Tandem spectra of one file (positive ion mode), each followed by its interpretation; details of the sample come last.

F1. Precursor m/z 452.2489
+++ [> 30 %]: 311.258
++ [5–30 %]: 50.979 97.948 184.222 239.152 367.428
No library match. Formula candidates: C20H38NO10+ (score 0.11, explains 37%). The spectrum may be mixed. RT = 2.2 min CE 30.

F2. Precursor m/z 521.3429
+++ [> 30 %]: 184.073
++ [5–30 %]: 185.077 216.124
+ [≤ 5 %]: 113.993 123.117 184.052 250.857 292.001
Probably LPC 18:2, C26H50NO7P, as [M+H]+. The selected precursor is its M+1 isotope peak. RT = 2.2 min CE 30.

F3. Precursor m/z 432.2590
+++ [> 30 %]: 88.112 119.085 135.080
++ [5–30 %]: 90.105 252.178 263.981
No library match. Formula candidates: C21H38NO8+ (score 0.62, explains 64%). Assuming C21H38NO8+: fragment formulas: 135.080 C9H11O+, 119.085 C9H11+. The spectrum may be mixed. RT = 2.2 min CE 30.

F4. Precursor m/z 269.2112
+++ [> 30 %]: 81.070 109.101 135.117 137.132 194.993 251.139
Composition C16H29O3+; not identified further. A better scan would help confirm this. The spectrum may be mixed. RT = 2.2 min CE 30.
Peaks: 81.070: C6H9+; 109.101: C8H13+; 135.117: C10H15+; 137.132: C10H17+

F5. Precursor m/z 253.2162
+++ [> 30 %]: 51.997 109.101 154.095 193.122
Tentative composition C16H29O2+. Much of the strong signal is not assigned to this ion. The spectrum may be mixed. RT = 2.2 min CE 30.

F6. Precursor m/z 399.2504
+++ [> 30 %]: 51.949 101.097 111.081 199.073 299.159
[M+H]+ of C18H39O7P; a weak lead is Tri(butoxyethyl)phosphate, CCCCOCCOP(=O)(OCCOCCCC)OCCOCCCC or something close to it. Likely class: Organic phosphoric acids and derivatives. The spectrum may be mixed. RT = 2.3 min CE 30.
Peaks: 101.097: C6H13O+; 111.081: C7H11O+; 199.073: C6H16O5P+
Candidates for C18H39O7P [M+H]+, with the chance of each: 0.40 Tri(butoxyethyl)phosphate, CCCCOCCOP(=O)(OCCOCCCC)OCCOCCCC; 0.09 tris[1-(2-methylpropoxy)ethyl] phosphate, CC(C)COC(C)OP(=O)(OC(C)OCC(C)C)OC(C)OCC(C)C; 0.51 not listed

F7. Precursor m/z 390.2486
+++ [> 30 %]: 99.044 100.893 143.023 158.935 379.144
Tentative composition C19H36NO7+. A better scan would help confirm this. Much of the strong signal is not assigned to this ion. RT = 2.3 min CE 30.

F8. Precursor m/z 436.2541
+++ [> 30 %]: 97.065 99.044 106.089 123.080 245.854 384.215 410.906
Tentative composition C20H38NO9+. This ion alone may not settle the call. RT = 2.3 min CE 30.
Peaks: 97.065: C6H9O+; 99.044: C5H7O2+; 123.080: C8H11O+

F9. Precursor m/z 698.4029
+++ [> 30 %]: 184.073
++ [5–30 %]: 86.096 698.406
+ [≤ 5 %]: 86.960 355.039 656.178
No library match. Formula candidates: C36H61NO10P+ (score 0.59, explains 80%). Assuming C36H61NO10P+: fragment formulas: 184.073 C5H15NO4P+, 86.096 C5H12N+. RT = 2.3 min CE 30.

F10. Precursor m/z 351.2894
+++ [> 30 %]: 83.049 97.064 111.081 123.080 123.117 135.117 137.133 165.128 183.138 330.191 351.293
Tentative composition C22H39O3+. The spectrum may be mixed. RT = 2.3 min CE 30.
Peaks: 83.049: C5H7O+; 97.064: C6H9O+; 111.081: C7H11O+; 123.080: C8H11O+; 123.117: C9H15+; 135.117: C10H15+; 137.133: C10H17+; 165.128: C11H17O+; 183.138: C11H19O2+

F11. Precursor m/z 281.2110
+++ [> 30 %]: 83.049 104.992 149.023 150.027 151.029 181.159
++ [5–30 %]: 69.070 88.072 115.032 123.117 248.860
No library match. No confident formula. Small ions: 123.117 C9H15+, 83.049 C5H7O+, 69.070 C5H9+. The spectrum may be mixed. RT = 2.3 min CE 30.

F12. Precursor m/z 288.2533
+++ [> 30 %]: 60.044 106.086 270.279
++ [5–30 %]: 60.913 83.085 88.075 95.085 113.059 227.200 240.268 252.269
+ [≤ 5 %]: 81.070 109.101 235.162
Composition C16H34NO3+; not identified further. Likely class: Fatty Acyls. The spectrum may be mixed. RT = 2.3 min CE 30.
Peaks: 60.044: C2H6NO+; 81.070: C6H9+; 83.085: C6H11+; 88.075: C4H10NO+; 95.085: C7H11+; 106.086: C4H12NO2+; 109.101: C8H13+; 113.059: C6H9O2+; 227.200: C14H27O2+

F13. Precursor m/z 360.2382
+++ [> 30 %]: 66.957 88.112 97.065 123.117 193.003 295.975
Composition C18H34NO6+; not identified further. A better scan would help confirm this. RT = 2.3 min CE 30.
Peaks: 88.112: C5H14N+; 97.065: C6H9O+; 123.117: C9H15+

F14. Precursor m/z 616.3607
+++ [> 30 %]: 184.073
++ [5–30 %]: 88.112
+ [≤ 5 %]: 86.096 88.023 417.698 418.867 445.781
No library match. Formula candidates: C31H55NO9P+ (score 0.64, explains 64%). If right, neutral C31H54NO9P, [M+H]+. Assuming C31H55NO9P+: assigned ions: 184.073 C5H15NO4P+, 88.112 C5H14N+, 86.096 C5H12N+. RT = 2.3 min CE 30.

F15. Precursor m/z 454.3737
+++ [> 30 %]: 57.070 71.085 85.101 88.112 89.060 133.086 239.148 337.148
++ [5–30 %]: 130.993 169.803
Tentative composition C23H52NO7+. The spectrum may be mixed. RT = 2.3 min CE 30.
Peaks: 57.070: C4H9+; 71.085: C5H11+; 85.101: C6H13+; 89.060: C4H9O2+; 133.086: C6H13O3+; 239.148: C10H23O6+

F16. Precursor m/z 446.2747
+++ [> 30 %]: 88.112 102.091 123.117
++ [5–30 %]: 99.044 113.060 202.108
Tentative composition C22H40NO8+. This spectrum alone may not be enough to confirm it. The spectrum may be mixed. RT = 2.3 min CE 30.
Peaks: 99.044: C5H7O2+; 113.060: C6H9O2+; 123.117: C9H15+

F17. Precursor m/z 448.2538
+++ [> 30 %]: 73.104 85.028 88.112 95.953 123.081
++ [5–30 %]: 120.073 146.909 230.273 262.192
Composition C21H38NO9+; not identified further. A better scan would help confirm this. The spectrum may be mixed. RT = 2.3 min CE 30.
Peaks: 85.028: C4H5O2+; 88.112: C5H14N+; 123.081: C8H11O+; 262.192: C17H26O2+•

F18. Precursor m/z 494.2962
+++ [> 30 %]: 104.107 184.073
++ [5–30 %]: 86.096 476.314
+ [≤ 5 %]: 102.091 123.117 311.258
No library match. No confident formula. Small ions: 104.107 C5H14NO+, 86.096 C5H12N+. Often a marker: 104.107 (choline); isomers are possible. The spectrum may be mixed. RT = 2.3 min CE 30.

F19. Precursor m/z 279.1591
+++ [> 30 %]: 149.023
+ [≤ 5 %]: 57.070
[M+H]+ of C16H22O4; a weak lead is Dibutyl phthalate, CCCCOC(=O)c1ccccc1C(=O)OCCCC or something close to it. RT = 2.3 min CE 30.
Peaks: 149.023: C8H5O3+
Candidates for C16H22O4 [M+H]+, with the chance of each: 0.32 Dibutyl phthalate, CCCCOC(=O)c1ccccc1C(=O)OCCCC; 0.06 Butyl isobutyl phthalate, CCCCOC(=O)c1ccccc1C(=O)OCC(C)C; 0.05 Octyl hydrogen phthalate, CCCCCCCCOC(=O)c1ccccc1C(=O)O; 0.57 not listed

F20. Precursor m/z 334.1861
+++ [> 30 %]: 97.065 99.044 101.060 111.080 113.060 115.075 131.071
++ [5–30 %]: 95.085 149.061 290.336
C15H28NO7+; most likely C15H24O7 as [M+NH4]+. No structure assigned. RT = 2.3 min CE 30.
Peaks: 95.085: C7H11+; 97.065: C6H9O+; 99.044: C5H7O2+; 101.060: C5H9O2+; 111.080: C7H11O+; 113.060: C6H9O2+; 115.075: C6H11O2+; 131.071: C6H11O3+

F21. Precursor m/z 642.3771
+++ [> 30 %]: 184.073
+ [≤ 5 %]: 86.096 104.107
Tentative composition C33H57NO9P+. RT = 2.3 min CE 30.
Peaks: 184.073: C5H15NO4P+

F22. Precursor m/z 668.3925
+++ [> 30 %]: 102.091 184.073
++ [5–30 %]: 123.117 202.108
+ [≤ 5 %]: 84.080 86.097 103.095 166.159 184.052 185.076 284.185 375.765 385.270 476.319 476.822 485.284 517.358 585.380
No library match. No confident formula. Small ions: 123.117 C9H15+, 102.091 C5H12NO+. The spectrum may be mixed. RT = 2.3 min CE 30.

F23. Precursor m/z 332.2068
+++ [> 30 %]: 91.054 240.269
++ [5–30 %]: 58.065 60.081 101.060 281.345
Tentative composition C16H30NO6+. A better scan would help confirm this. The spectrum may be mixed. RT = 2.3 min CE 30.
Peaks: 58.065: C3H8N+; 60.081: C3H10N+; 91.054: C7H7+; 101.060: C5H9O2+

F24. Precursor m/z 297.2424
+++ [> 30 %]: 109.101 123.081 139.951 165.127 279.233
C18H33O3+; most likely C18H32O3 as [M+H]+. No structure assigned. The spectrum may be mixed. RT = 2.3 min CE 30.
Peaks: 109.101: C8H13+; 123.081: C8H11O+; 165.127: C11H17O+

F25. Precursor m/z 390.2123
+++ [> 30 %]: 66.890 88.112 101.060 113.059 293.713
Tentative composition C18H32NO8+. A better scan would help confirm this. The spectrum may be mixed. RT = 2.3 min CE 30.
Peaks: 101.060: C5H9O2+; 113.059: C6H9O2+

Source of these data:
Organism: Caenorhabditis elegans
Acquired on: Thermo Orbitrap ID-X Tribrid
Method: positive mode lipidomics, C18
Medium: NGM plates with OP50, 51 mM NaCl
Time: day 1 adult
Genotype: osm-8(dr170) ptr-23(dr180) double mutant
Material: whole worms (day 1 adults)
Run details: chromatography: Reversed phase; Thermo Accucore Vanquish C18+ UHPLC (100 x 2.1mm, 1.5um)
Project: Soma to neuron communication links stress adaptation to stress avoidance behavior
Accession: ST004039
